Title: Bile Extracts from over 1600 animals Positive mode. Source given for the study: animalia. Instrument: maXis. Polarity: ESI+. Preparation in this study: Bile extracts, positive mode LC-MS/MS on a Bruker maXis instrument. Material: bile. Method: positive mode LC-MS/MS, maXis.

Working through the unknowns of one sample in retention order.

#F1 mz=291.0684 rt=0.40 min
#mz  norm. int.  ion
159.0278  1.000  C5H4N4NaO+
118.0827  0.215
175.1208  0.149
174.0409  0.074  C6H8NO5+
159.0757  0.058  C6H11N2O3+
112.0892  0.053
160.0306  0.053
158.9894  0.048  C4N4NaO2+
176.0576  0.044
230.1323  0.042
112.0804  0.037
172.0971  0.032
230.1127  0.032
258.1286  0.031
173.1196  0.029
113.0811  0.028
158.1017  0.026
181.1007  0.026
-> Likely Inosine, O=c1nc[nH]c2c1ncn2C1OC(CO)C(O)C1O (C10H12N4O5, [M+Na]+). Likely class: Purine nucleosides. This ion alone may not settle the call. Confidence 0.74.

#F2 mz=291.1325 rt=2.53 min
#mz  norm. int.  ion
273.1222  1.000  C15H17N2O3+
227.1184  0.553  C14H15N2O+
245.1346  0.281
214.1067  0.180  C10H16NO4+
199.1237  0.164  C13H15N2+
274.1263  0.161
273.0792  0.096
228.1223  0.089
255.1113  0.087  C15H15N2O2+
186.1151  0.081
246.1354  0.080
200.1230  0.062
227.0716  0.050  C14H11O3+
244.1090  0.049
187.1247  0.044  C12H15N2+
215.1147  0.042
218.0967  0.042
184.0955  0.038
102.0243  0.037
123.0826  0.031
166.0599  0.031
230.1356  0.031
-> Likely formula C15H18N2O4 ([M+H]+, ion C15H19N2O4+). Confidence 0.89.

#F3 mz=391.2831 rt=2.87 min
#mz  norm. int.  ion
149.0239  1.000  C8H5O3+
243.0848  0.116
150.0274  0.109
172.0873  0.041
257.0989  0.040
167.0138  0.038
177.0448  0.038
216.0819  0.034
229.0907  0.031
271.0874  0.029
242.1435  0.029
244.0677  0.029
301.0905  0.028
168.0316  0.027
357.1046  0.027
169.0860  0.026
253.0354  0.026
152.1119  0.024
295.1009  0.024
159.0894  0.023
216.0471  0.023
308.9927  0.023
-> Tentatively Dioctyl Phthalate, CCCCCCCCOC(=O)c1ccccc1C(=O)OCCCCCCCC or a related isomer (C24H38O4, [M+H]+). Confidence 0.56.
